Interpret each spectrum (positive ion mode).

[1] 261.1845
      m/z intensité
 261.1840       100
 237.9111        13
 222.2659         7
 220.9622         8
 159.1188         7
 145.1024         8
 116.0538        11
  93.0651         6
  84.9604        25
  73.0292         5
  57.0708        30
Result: Best ion formula, uncertain: C17H25O2+. Retention 14 s.

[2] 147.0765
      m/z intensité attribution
 131.0899         2
 130.0864        23
 130.0500        34 C5H8NO3+ (loss of NH3)
 102.0549        32 C4H8NO2+ (loss of CH3NO)
  85.0841         3
  85.0477         2
  85.0284         2
  84.0808        56
  84.0444       100 C4H6NO+ (loss of CH5NO2)
  60.0812         3
  56.0499         2
Result: [M+H]+ of C5H10N2O3, probably Glutamine, NC(=O)CCC(N)C(=O)O. Class: Carboxylic acids and derivatives. Estimated probability 0.89. Retention 24 s.
Ranked candidates for C5H10N2O3 [M+H]+: Glutamine, NC(=O)CCC(N)C(=O)O: 0.89; not listed: 0.11

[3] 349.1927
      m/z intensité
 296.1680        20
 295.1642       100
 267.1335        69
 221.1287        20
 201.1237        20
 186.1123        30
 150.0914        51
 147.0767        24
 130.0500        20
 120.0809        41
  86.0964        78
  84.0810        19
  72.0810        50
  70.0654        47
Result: By mass alone: 130.0500 C5H8NO3+, 120.0809 C8H10N+, 86.0964 C5H12N+, 84.0810 C5H10N+, 72.0810 C4H10N+, 70.0654 C4H8N+. No formula scored well. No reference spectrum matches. Retention 40 s.

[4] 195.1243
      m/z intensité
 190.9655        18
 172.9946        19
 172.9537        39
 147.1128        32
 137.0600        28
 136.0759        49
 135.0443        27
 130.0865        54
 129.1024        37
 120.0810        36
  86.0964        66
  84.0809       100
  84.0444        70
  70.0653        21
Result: By mass alone: 120.0810 C8H10N+, 86.0964 C5H12N+, 84.0809 C5H10N+, 84.0444 C4H6NO+, 70.0653 C4H8N+. No formula scored well. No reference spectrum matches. Retention 45 s.

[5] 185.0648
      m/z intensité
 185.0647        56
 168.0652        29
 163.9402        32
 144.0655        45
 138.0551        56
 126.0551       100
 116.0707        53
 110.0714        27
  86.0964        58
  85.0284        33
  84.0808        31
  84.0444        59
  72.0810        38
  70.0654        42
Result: By mass alone: 116.0707 C5H10NO2+, 85.0284 C4H5O2+. No formula scored well. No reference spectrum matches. Retention 48 s.

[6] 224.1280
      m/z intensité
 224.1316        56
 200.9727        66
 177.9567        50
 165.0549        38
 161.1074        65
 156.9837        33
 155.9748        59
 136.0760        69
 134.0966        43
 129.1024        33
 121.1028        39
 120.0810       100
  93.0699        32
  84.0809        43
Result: Losses from the precursor: C3H9N to 165.0549. By mass alone: 161.1074 C10H13N2+, 136.0760 C8H10NO+, 134.0966 C9H12N+, 120.0810 C8H10N+, 93.0699 C7H9+, 84.0809 C5H10N+. No formula scored well. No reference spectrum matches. Retention 80 s.

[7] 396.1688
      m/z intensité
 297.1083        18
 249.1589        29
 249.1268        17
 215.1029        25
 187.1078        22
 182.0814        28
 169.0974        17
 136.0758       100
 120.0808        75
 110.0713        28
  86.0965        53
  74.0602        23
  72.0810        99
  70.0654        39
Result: By mass alone: 120.0808 C8H10N+, 86.0965 C5H12N+, 74.0602 C3H8NO+, 72.0810 C4H10N+, 70.0654 C4H8N+. No formula scored well. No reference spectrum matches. Retention 91 s.

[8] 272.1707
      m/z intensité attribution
 272.1714        44 C11H22N5O3+ (precursor)
 175.1192        47 C6H15N4O2+ (loss of C5H7NO)
 147.1153        16
 143.1183        16 C7H15N2O+ (loss of C4H7N3O2)
 130.0864        17 C6H12NO2+ (loss of C5H10N4O)
 129.1025        41 C6H13N2O+ (loss of C5H9N3O2)
 116.0708        18 C5H10NO2+ (loss of C6H12N4O)
 110.0713        19 C5H8N3+ (loss of C6H14N2O3)
  86.0964        89 C5H12N+ (loss of C6H10N4O3)
  85.0397        51 C3H5N2O+ (loss of C8H17N3O2)
  84.0808        44 C5H10N+ (loss of C6H12N4O3)
  84.0445        19 C4H6NO+ (loss of C7H16N4O2)
  72.0810        62 C4H10N+
  70.0654       100  C4H8N+
Result: Best ion formula, uncertain: C11H22N5O3+. A better scan would help confirm this. Estimated probability 0.72. Retention 103 s.

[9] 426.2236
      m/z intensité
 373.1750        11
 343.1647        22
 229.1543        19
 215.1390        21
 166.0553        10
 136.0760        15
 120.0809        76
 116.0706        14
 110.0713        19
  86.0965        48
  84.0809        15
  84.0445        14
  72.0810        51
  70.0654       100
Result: By mass alone: 120.0809 C8H10N+, 116.0706 C5H10NO2+, 86.0965 C5H12N+, 84.0809 C5H10N+, 84.0445 C4H6NO+, 72.0810 C4H10N+, 70.0654 C4H8N+. Tentative formulas, best first: C20H32N3O7+, score 0.17. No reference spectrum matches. Retention 108 s.

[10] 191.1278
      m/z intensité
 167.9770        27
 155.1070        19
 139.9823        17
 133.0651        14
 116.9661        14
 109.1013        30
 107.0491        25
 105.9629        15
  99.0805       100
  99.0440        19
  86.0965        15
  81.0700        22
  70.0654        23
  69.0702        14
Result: Losses from the precursor: 2 H2O to 155.1070. By mass alone: 86.0965 C5H12N+, 70.0654 C4H8N+, 69.0702 C5H9+. No formula scored well. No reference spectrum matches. Retention 116 s.

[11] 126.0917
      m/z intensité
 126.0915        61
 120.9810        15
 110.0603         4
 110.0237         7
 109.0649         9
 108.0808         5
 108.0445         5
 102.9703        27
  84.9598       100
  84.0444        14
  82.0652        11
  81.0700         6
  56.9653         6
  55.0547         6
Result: Ion formula C7H12NO+; adduct and structure open. Much of the strong signal is not assigned to this ion. Retention 124 s.

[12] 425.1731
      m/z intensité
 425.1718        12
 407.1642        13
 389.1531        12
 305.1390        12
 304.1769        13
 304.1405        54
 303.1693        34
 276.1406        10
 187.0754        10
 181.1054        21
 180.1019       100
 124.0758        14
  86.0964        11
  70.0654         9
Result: Losses from the precursor: H2O to 407.1642, 2 H2O to 389.1531. By mass alone: 86.0964 C5H12N+, 70.0654 C4H8N+. Tentative formulas, best first: C20H29N2O6S+, score 0.39. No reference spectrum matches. Retention 168 s.

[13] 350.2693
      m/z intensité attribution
 350.2693       100 C21H36NO3+ (precursor)
 333.2041        13
 315.1949        18
 305.2098         9 C19H29O3+ (loss of C2H7N)
 297.1847        11
 287.1994        15 C19H27O2+ (loss of C2H9NO)
 269.1895        21 C19H25O+ (loss of C2H11NO2)
 258.2070        17 C14H28NO3+ (loss of C7H8)
 251.1796        10 C19H23+ (loss of C2H13NO3)
 145.1014        11 C11H13+
  95.0856        11  C7H11+
  91.0542        45   C7H7+
  81.0700        11   C6H9+
  58.0656        12  C3H8N+
Result: Best ion formula, uncertain: C21H36NO3+. Estimated probability 0.50. Retention 177 s.

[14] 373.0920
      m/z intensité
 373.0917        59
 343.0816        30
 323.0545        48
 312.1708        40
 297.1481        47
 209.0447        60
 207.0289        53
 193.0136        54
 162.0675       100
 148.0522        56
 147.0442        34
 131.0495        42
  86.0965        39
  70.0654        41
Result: Losses from the precursor: CH2O to 343.0816. By mass alone: 86.0965 C5H12N+, 70.0654 C4H8N+. No formula scored well. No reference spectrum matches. Retention 179 s.

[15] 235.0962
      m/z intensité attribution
 235.0963        14 C13H15O4+ (precursor)
 216.1423         3
 189.0937         3
 185.0627         3
 179.1094         3
 176.0791        15
 175.0756       100 C11H11O2+ (loss of C2H4O2)
 157.0670         3
 126.0235         2
  57.0708         3
  56.9657         3
Result: Ion formula C13H15O4+; adduct and structure open. A better scan would help confirm this. Estimated probability 0.96. Retention 180 s.

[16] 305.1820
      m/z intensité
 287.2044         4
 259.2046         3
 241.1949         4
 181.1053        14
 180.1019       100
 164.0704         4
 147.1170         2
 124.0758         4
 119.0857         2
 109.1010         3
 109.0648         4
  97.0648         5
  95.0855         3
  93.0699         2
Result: Tentative formulas, best first: C12H25N4O5+, score 0.71. Top candidate: [M+H]+ of C12H24N4O5. If C12H25N4O5+: peaks explained: 180.1019 C10H14NO2+, 124.0758 C7H10NO+, 109.0648 C7H9O+, 97.0648 C6H9O+. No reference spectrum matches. Retention 206 s.

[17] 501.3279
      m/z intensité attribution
 369.2415        60 C22H31N3O2+•
 209.1326        72 C16H17+
 199.1489        57 C15H19+
 185.1329        62 C14H17+
 159.1168       100 C12H15+
 147.1169        55 C11H15+
 145.1012        79 C11H13+
 133.1014        69 C10H13+
 128.0178        65
 119.0855        78  C9H11+
 109.1012        61  C8H13+
 107.0855        66  C8H11+
  95.0855        66  C7H11+
  81.0700        57   C6H9+
Result: Best ion formula, uncertain: C24H45N4O7+. The call may need more than this one scan. Estimated probability 0.55. Retention 213 s.

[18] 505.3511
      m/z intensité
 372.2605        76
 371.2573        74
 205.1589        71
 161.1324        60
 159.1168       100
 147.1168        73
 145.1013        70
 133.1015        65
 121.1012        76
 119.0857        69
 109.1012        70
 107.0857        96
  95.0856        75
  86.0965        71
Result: By mass alone: 161.1324 C12H17+, 159.1168 C12H15+, 147.1168 C11H15+, 145.1013 C11H13+, 133.1015 C10H13+, 121.1012 C9H13+, 119.0857 C9H11+, 109.1012 C8H13+, 107.0857 C8H11+, 95.0856 C7H11+, 86.0965 C5H12N+. No formula scored well. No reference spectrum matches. Retention 217 s.

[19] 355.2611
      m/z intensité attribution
 355.2627       100 C24H35O2+ (precursor)
 323.0910        26
 294.2420        28
 213.1645        19 C16H21+ (loss of C8H14O2)
 159.1169        30 C12H15+ (loss of C12H20O2)
 145.1011        21 C11H13+
 140.1436        29
 133.1029        21
 121.1013        19  C9H13+
 107.0856        20  C8H11+
 105.0700        20   C8H9+
  95.0855        22  C7H11+
  93.0699        23   C7H9+
  81.0700        34   C6H9+
Result: [M+H-2H2O]+ of C24H38O4; a weak lead is CC(CCC(=O)O)C1CCC2C3CC(=O)C4CC(O)CCC4(C)C3CCC12C or something close to it. Class: Steroids and steroid derivatives. Estimated probability 0.57. Retention 218 s.

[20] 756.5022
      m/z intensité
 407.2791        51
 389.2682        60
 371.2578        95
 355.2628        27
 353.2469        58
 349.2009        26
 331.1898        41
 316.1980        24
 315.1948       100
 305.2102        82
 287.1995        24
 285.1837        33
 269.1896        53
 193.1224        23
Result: No formula scored well. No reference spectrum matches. Retention 246 s.

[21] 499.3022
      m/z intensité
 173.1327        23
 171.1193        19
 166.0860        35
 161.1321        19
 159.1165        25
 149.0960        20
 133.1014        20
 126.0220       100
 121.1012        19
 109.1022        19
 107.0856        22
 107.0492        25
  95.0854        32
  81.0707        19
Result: Ion formula C28H44NaO6+; adduct and structure open. Another ion of the same compound would help confirm this. Much of the strong signal is not assigned to this ion. Retention 278 s.

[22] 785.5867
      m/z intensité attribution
 375.2871         5 C24H39O3+
 358.2817        32
 357.2784       100 C24H37O2+
 339.2679        12 C24H35O+
 321.2568         5 C24H33+
 261.1843         6 C17H25O2+
 215.1791         6 C16H23+
 175.1481         7 C13H19+
 161.1324         7 C12H17+
 149.1325         7 C11H17+
 147.1169         8 C11H15+
 135.1170        11 C10H15+
 121.1013         6  C9H13+
  81.0700         6   C6H9+
Result: Best ion formula, uncertain: C48H81O8+. A better scan would help confirm this. Estimated probability 0.82. Retention 285 s.

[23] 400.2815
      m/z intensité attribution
 268.2268         6 C16H30NO2+ (loss of C4H8N2O3)
 215.1796         6 C16H23+ (loss of C4H15N3O5)
 175.1481         6 C13H19+
 161.1325         9 C12H17+
 149.0962         8 C10H13O+
 147.1170         7 C11H15+
 135.1170         9 C10H15+
 133.0609       100 C4H9N2O3+
 121.1012         8  C9H13+
 109.1012        10  C8H13+
 107.0855         8  C8H11+
  95.0855        15  C7H11+
  87.0553        22 C3H7N2O+
  81.0700        13   C6H9+
Result: [M+H]+ of C20H37N3O5; a weak lead is CCCCCCCCCCCCCC(=O)NCC(=O)NC(CC(N)=O)C(=O)O or something close to it. Class: Carboxylic acids and derivatives. Estimated probability 0.62. Retention 303 s.
Ranked candidates for C20H37N3O5 [M+H]+: CCCCCCCCCCCCCC(=O)NCC(=O)NC(CC(N)=O)C(=O)O: 0.62; not listed: 0.38

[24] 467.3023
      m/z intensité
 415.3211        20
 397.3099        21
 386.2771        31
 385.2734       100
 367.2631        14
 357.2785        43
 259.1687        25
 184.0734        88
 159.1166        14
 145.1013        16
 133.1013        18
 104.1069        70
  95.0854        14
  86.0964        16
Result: By mass alone: 159.1166 C12H15+, 145.1013 C11H13+, 133.1013 C10H13+, 104.1069 C5H14NO+, 95.0854 C7H11+, 86.0964 C5H12N+. No formula scored well. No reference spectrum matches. Retention 304 s.

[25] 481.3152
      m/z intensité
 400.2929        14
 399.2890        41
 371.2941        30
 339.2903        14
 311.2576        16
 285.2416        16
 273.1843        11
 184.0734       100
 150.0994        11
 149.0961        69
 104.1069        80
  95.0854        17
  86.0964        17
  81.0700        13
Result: By mass alone: 104.1069 C5H14NO+, 95.0854 C7H11+, 86.0964 C5H12N+, 81.0700 C6H9+. No formula scored well. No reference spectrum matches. Retention 310 s.

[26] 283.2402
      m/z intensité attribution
 283.2413       100 C21H31+ (precursor)
 242.2838        12
 189.1639        26 C14H21+ (loss of C7H10)
 175.1483        12 C13H19+ (loss of C8H12)
 135.1169        14 C10H15+ (loss of C11H16)
 121.1012        15 C9H13+ (loss of C12H18)
 119.0856        11 C9H11+ (loss of C12H20)
 109.1012        16 C8H13+ (loss of C13H18)
 107.0856        11 C8H11+ (loss of C13H20)
 105.0699        11 C8H9+ (loss of C13H22)
  95.0854        23 C7H11+ (loss of C14H20)
  83.0856        11  C6H11+
  81.0700        18   C6H9+
  57.0703        12   C4H9+
Result: Best ion formula, uncertain: C21H31+. Another ion of the same compound would help confirm this. Estimated probability 0.85. Retention 324 s.

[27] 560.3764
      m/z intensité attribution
 291.2310        13 C19H31O2+
 247.2051        12 C17H27O+
 175.0965        18 C8H15O4+
 165.0908        15 C10H13O2+
 147.0671        10
 133.0860        13 C6H13O3+
 131.0704        29 C6H11O3+
 121.0648        18  C8H9O+
 103.0389       100 C4H7O3+
  89.0597        22 C4H9O2+
  87.0440        55 C4H7O2+
  85.1012        15  C6H13+
  71.0857        27  C5H11+
  57.0703        14   C4H9+
Result: [M+NH4]+ of C29H50O9; a weak lead is CCCCCCCCCc1ccc(OCCOCCOCCOCCOCCOCCOCC(=O)O)cc1 or something close to it. Estimated probability 0.52. Retention 326 s.
Ranked candidates for C29H50O9 [M+NH4]+: CCCCCCCCCc1ccc(OCCOCCOCCOCCOCCOCCOCC(=O)O)cc1: 0.36; CCC(C)CCC(CC)c1ccc(OCCOCCOCCOCCOCCOCCOCC(=O)O)cc1: 0.08; not listed: 0.56

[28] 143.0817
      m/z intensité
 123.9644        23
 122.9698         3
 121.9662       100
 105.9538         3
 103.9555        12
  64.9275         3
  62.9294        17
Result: Best ion formula, uncertain: C6H11N2O2+. Much of the strong signal is not assigned to this ion. Retention 340 s.

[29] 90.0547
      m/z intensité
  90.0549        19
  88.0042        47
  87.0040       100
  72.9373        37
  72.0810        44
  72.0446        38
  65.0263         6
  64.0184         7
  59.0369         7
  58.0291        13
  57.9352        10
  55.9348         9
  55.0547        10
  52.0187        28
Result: C3H8NO2+; most likely C3H7NO2 as [M+H]+. No structure assigned. Much of the strong signal is not assigned to this ion. Retention 382 s.

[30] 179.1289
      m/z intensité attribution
 179.1288        12 C9H15N4+ (precursor)
 139.0977         6 C6H11N4+ (loss of C3H4)
 138.1028        12 C7H12N3+ (loss of C2H3N)
 138.0860         8
 137.0823       100 C6H9N4+ (loss of C3H6)
 136.0871         9 C7H10N3+ (loss of C2H5N)
 122.0714         7 C6H8N3+ (loss of C3H7N)
 112.0870         7 C5H10N3+ (loss of C4H5N)
 110.0713        11 C5H8N3+ (loss of C4H7N)
  97.0760         7 C5H9N2+ (loss of C4H6N2)
  96.0556         7 C4H6N3+ (loss of C5H9N)
  95.0603        27 C5H7N2+ (loss of C4H8N2)
  81.0448         8 C4H5N2+ (loss of C5H10N2)
  68.0497         6 C4H6N+ (loss of C5H9N3)
Result: C9H15N4+; most likely C9H14N4 as [M+H]+. No structure assigned. Estimated probability 0.71. Retention 392 s.

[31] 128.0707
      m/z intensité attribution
 128.0708       100 C6H10NO2+ (precursor)
 120.0237        11
 110.0601        32 C6H8NO+ (loss of H2O)
 100.0757        20 C5H10NO+ (loss of CO)
  97.0077        34
  88.9526        18
  87.0562         8
  84.0809        30 C5H10N+ (loss of CO2)
  84.0444        21 C4H6NO+ (loss of C2H4O)
  83.0857         8
  83.0492        16 C5H7O+ (loss of CH3NO)
  82.0652        69 C5H8N+ (loss of CH2O2)
  57.0339        10 C3H5O+ (loss of C3H5NO)
  55.0547        14 C4H7+ (loss of C2H3NO2)
Result: C6H10NO2+; most likely C6H9NO2 as [M+H]+. No structure assigned. Estimated probability 0.81. Retention 540 s.
Ranked candidates for C6H11NO3 [M+H-H2O]+: Allysine, NC(CCCC=O)C(=O)O: 0.10; 5-oxo-norleucine, CC(=O)CCC(N)C(=O)O: 0.05; not listed: 0.85

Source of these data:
Sample origin: Mus musculus
Mass spectrometer: Q-Exactive
Preparation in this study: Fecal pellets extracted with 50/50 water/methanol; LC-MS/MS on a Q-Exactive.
Run details: dose: 6 weeks; genotype: LDLR knockout; material: feces; setting: On counter; time: collection 9; treatment: room air control; cage: 8; extract: 50/50 water/methanol; medium: high-fat diet; latitude and longitude as deposited: 32.84 N, 117.26 W
Dataset: Mouse Fecal Metabolites
